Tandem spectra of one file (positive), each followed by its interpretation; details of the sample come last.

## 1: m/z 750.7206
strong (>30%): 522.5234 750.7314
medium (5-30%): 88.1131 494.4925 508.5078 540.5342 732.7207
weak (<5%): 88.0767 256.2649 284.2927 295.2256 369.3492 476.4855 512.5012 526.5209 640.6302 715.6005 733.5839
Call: By mass alone: 88.1131 C5H14N+, 88.0767 C4H10NO+. Formula: undetermined. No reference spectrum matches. RT 562 s.

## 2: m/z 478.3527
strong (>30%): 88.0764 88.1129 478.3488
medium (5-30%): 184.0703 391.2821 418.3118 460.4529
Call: Candidate ion formulas, none certain: C28H48NO5+, score 0.73. The first would be C28H47NO5 as [M+H]+. If C28H48NO5+: fragment formulas: 391.2821 C24H39O4+, 88.1129 C5H14N+, 88.0764 C4H10NO+. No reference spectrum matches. RT 485 s.

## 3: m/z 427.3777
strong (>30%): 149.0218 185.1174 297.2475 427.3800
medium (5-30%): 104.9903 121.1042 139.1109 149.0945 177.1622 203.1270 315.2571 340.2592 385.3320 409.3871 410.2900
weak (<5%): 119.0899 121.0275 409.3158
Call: Likely formula C26H50O4 ([M+H]+, ion C26H51O4+). Likely class: Fatty Acyls. (p = 0.89). RT 578 s.
Chance of each structure for C26H50O4 [M+H]+: bis (2ethylhexyl) sebacate, CCCCC(CC)COC(=O)CCCCCCCCC(=O)OCC(CC)CCCC: 9% | Dioctyl sebacate, CCCCCCCCOC(=O)CCCCCCCCC(=O)OCCCCCCCC: 7% | none of these: 84%
Assigned peaks: 139.1109 = C9H15O+ | 185.1174 = C10H17O3+ | 203.1270 = C10H19O4+ | 385.3320 = C23H45O4+ (C3H6 lost) | 427.3800 = precursor

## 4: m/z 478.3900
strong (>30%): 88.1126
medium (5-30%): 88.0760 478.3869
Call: Tentative composition C29H52NO4+. (p = 0.74). RT 588 s.
Assigned peaks: 88.0760 = C4H10NO+ | 88.1126 = C5H14N+ | 478.3869 = precursor

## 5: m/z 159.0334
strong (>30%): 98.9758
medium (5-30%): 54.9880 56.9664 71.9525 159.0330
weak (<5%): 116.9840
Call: Reads as inorganic or metal-containing ion. (p = 0.80). RT 567 s.

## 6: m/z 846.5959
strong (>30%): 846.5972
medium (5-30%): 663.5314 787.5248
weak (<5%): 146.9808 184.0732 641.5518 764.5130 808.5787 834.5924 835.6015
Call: Tentative composition C47H86NNaO8P+. RT 437 s.
Assigned peaks: 787.5248 = C44H77NaO8P+ (C3H9N lost) | 808.5787 = C44H84NNaO8P+ (C3H2 lost) | 846.5972 = precursor

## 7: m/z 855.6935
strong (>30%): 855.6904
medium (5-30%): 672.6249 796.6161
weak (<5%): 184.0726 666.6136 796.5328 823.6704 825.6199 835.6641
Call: Probably SM 42:0;O3, C47H97N2O7P, as [M+Na]+. (p = 0.86). RT 491 s.
Assigned peaks: 796.6161 = C44H88NNaO7P+ (C3H9N lost) | 823.6704 = C46H93N2NaO6P+ (CH4O lost) | 855.6904 = precursor

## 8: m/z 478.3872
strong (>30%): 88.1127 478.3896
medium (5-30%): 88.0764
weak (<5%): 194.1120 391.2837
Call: Tentative composition C29H52NO4+. (p = 0.87). RT 367 s.
Assigned peaks: 88.0764 = C4H10NO+ | 88.1127 = C5H14N+ | 391.2837 = C24H39O4+ (C5H13N lost) | 478.3896 = precursor

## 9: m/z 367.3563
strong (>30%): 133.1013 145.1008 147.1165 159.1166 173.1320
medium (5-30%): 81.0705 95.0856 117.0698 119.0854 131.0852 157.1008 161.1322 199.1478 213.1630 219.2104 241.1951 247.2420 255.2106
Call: Candidate ion formulas, none certain: C24H47O2+, score 0.59. The first would be C24H46O2 as [M+H]+. If C24H47O2+: main product ions: 161.1322 C12H17+, 147.1165 C11H15+, 133.1013 C10H13+, 119.0854 C9H11+, 95.0856 C7H11+, 81.0705 C6H9+. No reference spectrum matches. RT 553 s.

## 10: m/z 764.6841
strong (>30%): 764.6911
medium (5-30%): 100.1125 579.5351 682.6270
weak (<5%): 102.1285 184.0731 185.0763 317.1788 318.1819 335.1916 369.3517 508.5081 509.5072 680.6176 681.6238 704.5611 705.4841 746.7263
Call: By mass alone: 102.1285 C6H16N+, 100.1125 C6H14N+. Formula: undetermined. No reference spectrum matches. RT 560 s.

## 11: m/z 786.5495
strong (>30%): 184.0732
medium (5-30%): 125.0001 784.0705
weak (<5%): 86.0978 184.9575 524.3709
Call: A weak lead: PC O-38:9, C46H76NO7P, [M+H]+. (p = 0.61). RT 419 s.
Assigned peaks: 125.0001 = C2H6O4P+ | 184.0732 = C5H15NO4P+

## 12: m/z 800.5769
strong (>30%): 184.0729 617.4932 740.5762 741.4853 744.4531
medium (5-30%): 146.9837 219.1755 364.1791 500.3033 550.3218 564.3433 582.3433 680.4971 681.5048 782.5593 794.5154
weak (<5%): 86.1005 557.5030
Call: Tentative composition C44H83NO9P+. RT 374 s.

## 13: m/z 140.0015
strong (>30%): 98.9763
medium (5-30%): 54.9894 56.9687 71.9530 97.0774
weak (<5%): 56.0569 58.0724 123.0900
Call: Reads as inorganic or metal-containing ion. (p = 0.80). RT 580 s.

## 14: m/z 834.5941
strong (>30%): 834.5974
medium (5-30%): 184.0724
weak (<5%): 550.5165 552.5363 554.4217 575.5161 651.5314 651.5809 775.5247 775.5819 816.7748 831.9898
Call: Likely formula C48H84NO8P ([M+H]+, ion C48H85NO8P+). Likely class: Glycerophospholipids. (p = 0.73). RT 579 s.
Assigned peaks: 184.0724 = C5H15NO4P+ | 550.5165 = C35H68NO3+ | 552.5363 = C35H70NO3+ | 775.5247 = C45H76O8P+ (C3H9N lost) | 834.5974 = precursor

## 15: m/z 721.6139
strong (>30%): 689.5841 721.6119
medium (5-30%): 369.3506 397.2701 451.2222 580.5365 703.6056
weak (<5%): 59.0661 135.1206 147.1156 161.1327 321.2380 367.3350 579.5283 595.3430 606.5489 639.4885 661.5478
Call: Precursor loses H2O to 703.6056. By mass alone: 161.1327 C12H17+. Formula: undetermined. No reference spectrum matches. RT 603 s.

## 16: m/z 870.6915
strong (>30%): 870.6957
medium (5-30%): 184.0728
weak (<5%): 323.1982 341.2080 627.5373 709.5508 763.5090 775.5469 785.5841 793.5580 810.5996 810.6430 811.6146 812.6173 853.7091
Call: Tentative composition C50H97NO8P+. Likely class: Glycerophospholipids. (p = 0.74). RT 535 s.
Assigned peaks: 184.0728 = C5H15NO4P+ | 323.1982 = C15H32O5P+ | 341.2080 = C15H34O6P+ | 709.5508 = C42H78O6P+ | 810.6430 = C47H89NO7P+ (C3H8O lost) | 812.6173 = C46H87NO8P+ (C4H10 lost) | 870.6957 = precursor

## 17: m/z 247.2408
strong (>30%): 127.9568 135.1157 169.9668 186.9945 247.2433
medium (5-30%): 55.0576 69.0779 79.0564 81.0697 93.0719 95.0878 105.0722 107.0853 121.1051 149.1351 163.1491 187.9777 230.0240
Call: By mass alone: 107.0853 C8H11+, 81.0697 C6H9+. Formula: undetermined. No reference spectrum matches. RT 556 s.

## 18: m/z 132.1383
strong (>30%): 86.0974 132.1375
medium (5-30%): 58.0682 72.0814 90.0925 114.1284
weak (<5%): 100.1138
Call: Likely formula C7H17NO ([M+H]+, ion C7H18NO+). Likely class: Organonitrogen compounds. (p = 0.78). RT 520 s.
Chance of each structure for C7H17NO [M+H]+: N-methyl-N-propylpropan-1-amine oxide, CCC[N+](C)([O-])CCC (in silico): 13% | none of these: 87%
Assigned peaks: 72.0814 = C4H10N+ (C3H8O lost) | 86.0974 = C5H12N+ (C2H6O lost) | 90.0925 = C4H12NO+ (C3H6 lost) | 114.1284 = C7H16N+ (H2O lost) | 132.1375 = precursor

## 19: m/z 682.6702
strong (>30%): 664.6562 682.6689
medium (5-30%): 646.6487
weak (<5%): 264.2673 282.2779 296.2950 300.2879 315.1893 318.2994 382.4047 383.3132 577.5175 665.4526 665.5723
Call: A weak lead: Cer 43:0;O3, C43H87NO4, [M+H]+. (p = 0.53). RT 531 s.
Assigned peaks: 264.2673 = C18H34N+ | 282.2779 = C18H36NO+ | 296.2950 = C19H38NO+ | 300.2879 = C18H38NO2+ | 646.6487 = C43H84NO2+ (2 H2O lost) | 664.6562 = C43H86NO3+ (H2O lost) | 682.6689 = precursor

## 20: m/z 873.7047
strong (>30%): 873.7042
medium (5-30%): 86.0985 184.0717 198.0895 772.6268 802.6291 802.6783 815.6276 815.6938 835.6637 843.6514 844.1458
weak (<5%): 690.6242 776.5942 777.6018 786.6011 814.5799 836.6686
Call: Tentative composition C49H98N2O8P+. RT 473 s.

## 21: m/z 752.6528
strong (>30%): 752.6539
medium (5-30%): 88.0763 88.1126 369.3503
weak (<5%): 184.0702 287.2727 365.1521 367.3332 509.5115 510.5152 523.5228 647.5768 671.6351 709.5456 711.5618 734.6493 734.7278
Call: By mass alone: 88.1126 C5H14N+, 88.0763 C4H10NO+. Candidate ion formulas, none certain: C49H86NO4+, score 0.30. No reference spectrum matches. RT 555 s.

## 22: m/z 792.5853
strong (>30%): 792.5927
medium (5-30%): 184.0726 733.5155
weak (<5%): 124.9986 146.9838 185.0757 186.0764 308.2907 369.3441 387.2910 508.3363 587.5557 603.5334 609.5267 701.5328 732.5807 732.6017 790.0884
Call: Precursor loses C3H9N to 733.5155. Formula: undetermined. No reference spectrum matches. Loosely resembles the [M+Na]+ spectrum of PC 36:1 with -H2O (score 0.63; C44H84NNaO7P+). RT 500 s.

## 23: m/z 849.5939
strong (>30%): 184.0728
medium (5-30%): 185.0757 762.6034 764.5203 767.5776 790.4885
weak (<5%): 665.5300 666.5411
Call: Tentative composition C44H86N2O11P+. (p = 0.65). RT 438 s.
Chance of each structure for C44H82NO11P [M+NH4]+: p-isopgf2-pc, CCCCCCCCCCCCCCCC(=O)OCC(COP(=O)([O-])OCC[N+](C)(C)C)OC(=O)CCCC=CCC1C(O)CC(O)C1C=CC(O)CCCCC: 22% | none of these: 78%
Assigned peaks: 184.0728 = C5H15NO4P+ | 762.6034 = C42H85NO8P+ (C2HNO3 lost) | 764.5203 = C43H75NO8P+ (CH11NO3 lost)

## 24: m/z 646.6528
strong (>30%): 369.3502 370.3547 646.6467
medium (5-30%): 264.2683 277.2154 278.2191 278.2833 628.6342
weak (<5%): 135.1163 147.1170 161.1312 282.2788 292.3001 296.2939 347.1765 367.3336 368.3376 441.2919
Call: Tentative composition C43H84NO2+. RT 543 s.

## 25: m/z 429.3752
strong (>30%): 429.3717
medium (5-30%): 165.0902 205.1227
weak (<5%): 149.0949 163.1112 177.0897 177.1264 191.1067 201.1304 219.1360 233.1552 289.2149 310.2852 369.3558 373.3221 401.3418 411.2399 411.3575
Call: Tentative composition C29H49O2+. (p = 0.54). RT 554 s.
Assigned peaks: 163.1112 = C11H15O+ | 165.0902 = C10H13O2+ | 177.1264 = C12H17O+ | 191.1067 = C12H15O2+ | 205.1227 = C13H17O2+ | 233.1552 = C15H21O2+ | 289.2149 = C19H29O2+ | 401.3418 = C27H45O2+ (C2H4 lost) | 429.3717 = precursor

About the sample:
Sample origin: Ovis aries
This injection: dose: low; treatment: gestational BPA; material: plasma
Dataset: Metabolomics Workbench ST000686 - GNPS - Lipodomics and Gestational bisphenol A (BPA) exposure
